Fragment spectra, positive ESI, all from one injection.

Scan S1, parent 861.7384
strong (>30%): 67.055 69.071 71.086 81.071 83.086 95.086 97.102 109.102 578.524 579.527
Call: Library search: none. Formula: undetermined. Fragments with one fitting formula: 109.102 C8H13+, 97.102 C7H13+, 95.086 C7H11+, 83.086 C6H11+, 81.071 C6H9+, 71.086 C5H11+, 69.071 C5H9+, 67.055 C5H7+. The spectrum may be mixed. Retention time: 21.6 min. CE 27.5.

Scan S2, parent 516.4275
strong (>30%): 57.071 [C4H9+] 127.112 [C8H15O+] 327.253 355.285
medium (5-30%): 71.086 [C5H11+] 81.071 [C6H9+] 95.086 [C7H11+] 109.102 [C8H13+] 145.123 [C8H17O2+] 155.143 [C10H19O+]
Call: The ion is C29H58NO6+. Class: Glycerolipids. Retention time: 23.9 min. CE 27.5.

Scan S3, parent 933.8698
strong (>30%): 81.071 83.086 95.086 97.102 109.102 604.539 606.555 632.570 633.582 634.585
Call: The ion is C59H114NO6+. Class: Glycerolipids. The selected precursor is its M+1 isotope peak. Retention time: 24.6 min. CE 27.5.

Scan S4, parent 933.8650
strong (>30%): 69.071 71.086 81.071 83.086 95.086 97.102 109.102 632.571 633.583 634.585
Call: The ion is C59H114NO6+. Class: Glycerolipids. The selected precursor is its M+1 isotope peak. Retention time: 25.2 min. CE 27.5.

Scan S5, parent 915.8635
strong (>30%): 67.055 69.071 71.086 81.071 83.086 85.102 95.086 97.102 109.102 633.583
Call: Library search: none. Formula: undetermined. Fragments with one fitting formula: 109.102 C8H13+, 97.102 C7H13+, 95.086 C7H11+, 85.102 C6H13+, 83.086 C6H11+, 81.071 C6H9+, 71.086 C5H11+, 69.071 C5H9+, 67.055 C5H7+. Retention time: 23.7 min. CE 27.5.

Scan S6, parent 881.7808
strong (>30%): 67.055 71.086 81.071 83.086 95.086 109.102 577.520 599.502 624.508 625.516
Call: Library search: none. Formula: undetermined. Fragments with one fitting formula: 109.102 C8H13+, 95.086 C7H11+, 83.086 C6H11+, 81.071 C6H9+, 71.086 C5H11+, 67.055 C5H7+. The spectrum may be mixed. Retention time: 21.2 min. CE 27.5.

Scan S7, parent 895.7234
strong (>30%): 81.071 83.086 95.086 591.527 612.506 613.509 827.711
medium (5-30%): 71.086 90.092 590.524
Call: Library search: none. Formula: undetermined. Fragments with one fitting formula: 95.086 C7H11+, 90.092 C4H12NO+, 83.086 C6H11+, 81.071 C6H9+, 71.086 C5H11+. Retention time: 21.0 min. CE 27.5.

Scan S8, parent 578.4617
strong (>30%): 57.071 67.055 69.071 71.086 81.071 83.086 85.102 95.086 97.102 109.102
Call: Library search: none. Formula candidates: C31H64NO8+ (score 0.16, explains 84%). Fragments with one fitting formula: 109.102 C8H13+, 97.102 C7H13+, 95.086 C7H11+, 85.102 C6H13+, 83.086 C6H11+, 81.071 C6H9+, 71.086 C5H11+, 69.071 C5H9+, 67.055 C5H7+, 57.071 C4H9+. The spectrum may be mixed. Retention time: 21.7 min. CE 27.5.

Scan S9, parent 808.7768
strong (>30%): 57.071 [C4H9+] 71.086 [C5H11+] 95.086 [C7H11+] 551.505 [C35H67O4+]
medium (5-30%): 81.071 [C6H9+] 83.086 [C6H11+] 85.102 [C6H13+] 109.102 [C8H13+] 240.269 [C16H34N+] 523.473 [C33H63O4+]
Call: Best ion formula, uncertain: C51H102NO5+. Retention time: 23.3 min. CE 27.5.

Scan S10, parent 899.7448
strong (>30%): 67.055 [C5H7+] 69.071 [C5H9+] 81.071 [C6H9+] 83.086 [C6H11+] 95.086 [C7H11+] 97.102 [C7H13+] 109.102 [C8H13+] 121.102 600.508 602.523
Call: Best ion formula, uncertain: C55H104KO6+. Retention time: 23.0 min. CE 27.5.

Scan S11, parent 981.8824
strong (>30%): 981.884 [C62H118NaO6+ precursor]
medium (5-30%): 95.086 [C7H11+] 605.552 627.533 [C39H72NaO4+] 675.629 677.645 697.612 [C44H82NaO4+] 699.627 [C44H84NaO4+]
weak (<5%): 81.071 [C6H9+] 109.102 [C8H13+]
Call: Best ion formula, uncertain: C62H118NaO6+. Retention time: 26.1 min. CE 27.5.

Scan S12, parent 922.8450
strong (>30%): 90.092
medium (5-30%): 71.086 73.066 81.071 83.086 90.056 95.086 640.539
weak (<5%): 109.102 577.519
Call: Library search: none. Formula: undetermined. Fragments with one fitting formula: 95.086 C7H11+, 90.092 C4H12NO+, 90.056 C3H8NO2+, 83.086 C6H11+, 81.071 C6H9+, 73.066 C4H9O+, 71.086 C5H11+. Retention time: 21.8 min. CE 27.5.

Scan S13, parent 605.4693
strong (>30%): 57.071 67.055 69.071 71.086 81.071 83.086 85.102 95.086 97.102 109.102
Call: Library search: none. Formula candidates: C39H61N2O3+ (score 0.46, explains 91%). Fragments with one fitting formula: 109.102 C8H13+, 97.102 C7H13+, 95.086 C7H11+, 85.102 C6H13+, 83.086 C6H11+, 81.071 C6H9+, 71.086 C5H11+, 69.071 C5H9+, 67.055 C5H7+, 57.071 C4H9+. The spectrum may be mixed. Retention time: 22.7 min. CE 27.5.

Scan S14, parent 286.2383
strong (>30%): 82.946 251.201 [C16H27O2+ (H2O + NH3 lost)] 269.211
medium (5-30%): 71.086 [C5H11+] 81.071 [C6H9+] 95.086 [C7H11+] 141.128 [C9H17O+] 155.143 [C10H19O+] 223.206 [C15H27O+ (CH5NO2 lost)] 233.190 [C16H25O+ (2 H2O + NH3 lost)]
Call: Best ion formula, uncertain: C16H32NO3+. Retention time: 27.4 min. CE 27.5.

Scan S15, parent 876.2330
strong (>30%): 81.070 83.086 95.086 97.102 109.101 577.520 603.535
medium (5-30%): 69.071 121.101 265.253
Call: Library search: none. Formula: undetermined. Fragments with one fitting formula: 109.101 C8H13+, 97.102 C7H13+, 95.086 C7H11+, 83.086 C6H11+, 81.070 C6H9+, 69.071 C5H9+. The spectrum may be mixed. Retention time: 21.6 min. CE 27.5.

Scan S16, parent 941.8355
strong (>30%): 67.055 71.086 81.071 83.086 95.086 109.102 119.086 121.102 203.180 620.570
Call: The ion is C60H110NO6+. The selected precursor is its M+1 isotope peak. Retention time: 21.9 min. CE 27.5.

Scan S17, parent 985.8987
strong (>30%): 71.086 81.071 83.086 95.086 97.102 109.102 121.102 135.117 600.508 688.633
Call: Best ion formula, uncertain: C63H118NO6+. Retention time: 24.1 min. CE 27.5.

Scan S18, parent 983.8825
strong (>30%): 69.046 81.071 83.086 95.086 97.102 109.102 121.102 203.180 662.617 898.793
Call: The ion is C63H116NO6+. Class: Glycerolipids. The selected precursor is its M+1 isotope peak. Retention time: 23.4 min. CE 27.5.

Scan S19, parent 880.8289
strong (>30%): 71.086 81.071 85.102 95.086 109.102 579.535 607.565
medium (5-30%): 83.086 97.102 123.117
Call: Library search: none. Formula: undetermined. Fragments with one fitting formula: 109.102 C8H13+, 97.102 C7H13+, 95.086 C7H11+, 85.102 C6H13+, 83.086 C6H11+, 81.071 C6H9+, 71.086 C5H11+. Retention time: 25.4 min. CE 27.5.

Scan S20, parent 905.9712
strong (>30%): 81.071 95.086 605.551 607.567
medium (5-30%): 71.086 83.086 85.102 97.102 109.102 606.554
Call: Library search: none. Formula: undetermined. Fragments with one fitting formula: 109.102 C8H13+, 97.102 C7H13+, 95.086 C7H11+, 85.102 C6H13+, 83.086 C6H11+, 81.071 C6H9+, 71.086 C5H11+. The spectrum may be mixed. Retention time: 23.9 min. CE 27.5.

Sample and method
Sample origin: Homo sapiens
MS platform: Thermo Q Exactive Orbitrap
Clinical group: healthy
Material: adipose tissue
Extract: hexane phase (neutral lipids)
This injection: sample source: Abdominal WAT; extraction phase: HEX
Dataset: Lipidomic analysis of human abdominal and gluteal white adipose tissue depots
